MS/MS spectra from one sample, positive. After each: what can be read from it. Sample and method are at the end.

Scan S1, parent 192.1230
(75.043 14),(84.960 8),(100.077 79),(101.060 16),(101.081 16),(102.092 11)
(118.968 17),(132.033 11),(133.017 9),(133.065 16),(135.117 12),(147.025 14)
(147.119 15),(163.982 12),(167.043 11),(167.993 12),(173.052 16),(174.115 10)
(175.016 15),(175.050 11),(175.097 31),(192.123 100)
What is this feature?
Ion C8H18NO4+, likely [M+H]+ of C8H17NO4; structure open. Observed at 0.8 min.

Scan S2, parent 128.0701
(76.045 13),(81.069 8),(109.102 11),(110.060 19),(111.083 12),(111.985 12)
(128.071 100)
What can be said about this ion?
Ion C6H10NO2+, likely [M+H]+ of C6H9NO2; structure open. Observed at 0.9 min.

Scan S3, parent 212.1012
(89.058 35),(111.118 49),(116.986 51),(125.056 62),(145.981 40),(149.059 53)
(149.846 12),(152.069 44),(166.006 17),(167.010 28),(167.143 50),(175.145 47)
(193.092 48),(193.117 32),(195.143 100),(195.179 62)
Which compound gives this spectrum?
Small ions: 89.058 C4H9O2+. Often a marker: 89.058 (polyethylene glycol unit); isomers are possible. Observed at 1.1 min.

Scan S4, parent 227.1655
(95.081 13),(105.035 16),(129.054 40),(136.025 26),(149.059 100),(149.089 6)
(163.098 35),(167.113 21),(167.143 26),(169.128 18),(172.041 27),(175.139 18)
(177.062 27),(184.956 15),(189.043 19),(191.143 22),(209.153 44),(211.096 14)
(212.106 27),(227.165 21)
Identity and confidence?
Tentative composition C13H23O3+. This spectrum alone may not be enough to confirm it. Much of the strong signal is not assigned to this ion. Observed at 1.3 min.

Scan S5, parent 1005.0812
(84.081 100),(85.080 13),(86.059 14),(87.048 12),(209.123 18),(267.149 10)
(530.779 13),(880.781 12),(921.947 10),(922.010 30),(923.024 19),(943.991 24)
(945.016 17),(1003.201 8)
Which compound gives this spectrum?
Small ions: 86.059 C4H8NO+, 84.081 C5H10N+. Often a marker: 84.081 (lysine or pipecolate immonium); isomers are possible. Observed at 1.6 min.

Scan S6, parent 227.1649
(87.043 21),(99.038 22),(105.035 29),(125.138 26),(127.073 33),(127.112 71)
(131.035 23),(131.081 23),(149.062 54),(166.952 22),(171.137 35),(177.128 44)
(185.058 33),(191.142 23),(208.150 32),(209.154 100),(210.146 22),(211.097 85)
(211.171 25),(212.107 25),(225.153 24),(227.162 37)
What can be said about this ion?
Tentative composition C13H23O3+. Observed at 1.7 min.

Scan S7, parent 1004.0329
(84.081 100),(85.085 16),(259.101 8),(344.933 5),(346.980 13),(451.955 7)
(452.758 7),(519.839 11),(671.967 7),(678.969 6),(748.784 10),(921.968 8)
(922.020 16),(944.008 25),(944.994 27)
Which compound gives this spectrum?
Losses from the precursor: C2H4O2 to 944.008. Small ions: 84.081 C5H10N+. Often a marker: 84.081 (lysine or pipecolate immonium); isomers are possible. Observed at 2.6 min.

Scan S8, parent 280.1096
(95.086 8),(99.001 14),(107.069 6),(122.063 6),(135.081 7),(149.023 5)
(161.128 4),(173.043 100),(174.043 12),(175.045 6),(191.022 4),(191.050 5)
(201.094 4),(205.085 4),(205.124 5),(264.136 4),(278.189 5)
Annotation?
Candidate ion formulas, none certain: C13H18N3O2S+ (70% of fragment height). Small ions: 135.081 C9H11O+, 95.086 C7H11+. Observed at 3.5 min.

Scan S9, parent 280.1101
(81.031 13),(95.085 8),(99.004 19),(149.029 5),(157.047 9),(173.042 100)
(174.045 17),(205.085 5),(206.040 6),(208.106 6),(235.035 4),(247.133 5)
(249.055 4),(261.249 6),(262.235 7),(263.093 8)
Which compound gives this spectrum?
Candidate ion formulas, none certain: C13H18N3O2S+ (59% of fragment height). Observed at 3.9 min.

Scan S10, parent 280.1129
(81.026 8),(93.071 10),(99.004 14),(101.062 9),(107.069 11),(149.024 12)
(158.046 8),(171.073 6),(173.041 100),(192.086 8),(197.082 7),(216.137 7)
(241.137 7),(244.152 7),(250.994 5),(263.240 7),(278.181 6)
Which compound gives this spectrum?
Small ions: 107.069 C4H11O3+, 93.071 C7H9+. Observed at 3.9 min.

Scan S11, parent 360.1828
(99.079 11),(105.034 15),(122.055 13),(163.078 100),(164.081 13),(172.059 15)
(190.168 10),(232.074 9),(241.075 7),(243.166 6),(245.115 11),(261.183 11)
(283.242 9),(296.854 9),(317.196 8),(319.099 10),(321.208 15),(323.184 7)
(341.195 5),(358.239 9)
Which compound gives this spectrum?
Tentative composition C20H26NO5+. Another ion of the same compound would help confirm this. Much of the strong signal is not assigned to this ion. Observed at 3.9 min.

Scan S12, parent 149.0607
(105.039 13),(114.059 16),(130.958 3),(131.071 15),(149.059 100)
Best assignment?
Tentative composition C9H9O2+. May be an in-source fragment. Observed at 4.0 min.

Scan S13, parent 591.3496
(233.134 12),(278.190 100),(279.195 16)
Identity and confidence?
Candidate ion formulas, none certain: C29H55N2O6S2+ (85% of fragment height). Observed at 4.1 min.

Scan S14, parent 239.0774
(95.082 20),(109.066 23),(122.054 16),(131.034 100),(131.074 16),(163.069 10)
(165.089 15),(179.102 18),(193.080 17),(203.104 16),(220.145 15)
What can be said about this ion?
Candidate ion formulas, none certain: C9H11N4O4+ (43% of fragment height). Observed at 4.5 min.

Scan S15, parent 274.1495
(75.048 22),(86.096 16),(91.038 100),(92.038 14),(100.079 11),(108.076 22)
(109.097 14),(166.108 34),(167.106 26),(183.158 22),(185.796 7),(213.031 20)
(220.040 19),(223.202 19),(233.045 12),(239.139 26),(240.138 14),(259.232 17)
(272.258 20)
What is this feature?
Unknown. Observed at 5.4 min.

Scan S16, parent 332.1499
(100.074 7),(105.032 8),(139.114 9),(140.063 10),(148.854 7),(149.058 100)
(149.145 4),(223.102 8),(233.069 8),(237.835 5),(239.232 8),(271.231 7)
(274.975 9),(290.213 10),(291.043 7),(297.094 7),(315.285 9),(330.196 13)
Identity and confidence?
Tentative composition C18H22NO5+. Another ion of the same compound would help confirm this. Observed at 6.1 min.
Peak assignments: 149.058 C9H9O2+ (loss of C9H13NO3)

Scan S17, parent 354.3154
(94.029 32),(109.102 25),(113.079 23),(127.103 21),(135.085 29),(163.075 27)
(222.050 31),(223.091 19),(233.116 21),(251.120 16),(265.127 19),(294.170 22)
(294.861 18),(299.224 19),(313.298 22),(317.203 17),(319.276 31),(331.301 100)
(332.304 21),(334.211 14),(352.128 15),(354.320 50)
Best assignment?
Tentative composition C23H41NNa+. Another ion of the same compound would help confirm this. Much of the strong signal is not assigned to this ion. Observed at 6.5 min.

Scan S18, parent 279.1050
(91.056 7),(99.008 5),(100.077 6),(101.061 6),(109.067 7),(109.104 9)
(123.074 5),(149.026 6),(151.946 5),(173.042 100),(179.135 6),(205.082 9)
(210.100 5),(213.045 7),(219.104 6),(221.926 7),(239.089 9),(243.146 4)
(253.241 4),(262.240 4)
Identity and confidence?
Candidate ion formulas, none certain: C15H19O3S+ (39% of fragment height). Small ions: 101.061 C5H9O2+. Observed at 6.6 min.

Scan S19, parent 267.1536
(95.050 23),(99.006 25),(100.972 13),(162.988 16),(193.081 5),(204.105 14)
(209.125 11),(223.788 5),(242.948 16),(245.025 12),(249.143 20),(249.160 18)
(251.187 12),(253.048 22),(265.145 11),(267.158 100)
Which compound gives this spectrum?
Losses from the precursor: H2O to 249.143. Small ions: 95.050 C6H7O+. Observed at 7.0 min.

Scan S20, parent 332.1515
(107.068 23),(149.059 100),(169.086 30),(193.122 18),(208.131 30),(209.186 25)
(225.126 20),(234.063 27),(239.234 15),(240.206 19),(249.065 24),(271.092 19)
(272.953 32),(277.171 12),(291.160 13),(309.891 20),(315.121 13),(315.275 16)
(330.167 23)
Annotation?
Tentative composition C18H22NO5+. This scan alone may not settle the call. Observed at 7.4 min.

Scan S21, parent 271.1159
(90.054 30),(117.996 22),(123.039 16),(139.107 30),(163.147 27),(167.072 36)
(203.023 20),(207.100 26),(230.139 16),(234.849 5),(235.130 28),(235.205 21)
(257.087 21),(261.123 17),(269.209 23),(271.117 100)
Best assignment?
Losses from the precursor: CH2O2 + H2O to 207.100. Small ions: 90.054 C3H8NO2+. Observed at 8.0 min.

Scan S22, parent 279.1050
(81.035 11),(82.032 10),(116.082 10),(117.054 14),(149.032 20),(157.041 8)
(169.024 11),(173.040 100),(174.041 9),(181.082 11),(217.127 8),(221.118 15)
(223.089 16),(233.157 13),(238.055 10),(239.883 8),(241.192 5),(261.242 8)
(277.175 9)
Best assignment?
Losses from the precursor: C6H10O5 to 117.054. Small ions: 117.054 C5H9O3+, 81.035 C5H5O+. Observed at 8.3 min.

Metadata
Mass spectrometer: maXis
Study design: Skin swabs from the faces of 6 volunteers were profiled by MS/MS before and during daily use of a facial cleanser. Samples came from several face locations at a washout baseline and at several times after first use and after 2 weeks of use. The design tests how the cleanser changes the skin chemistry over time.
This injection: run type: blank
Title: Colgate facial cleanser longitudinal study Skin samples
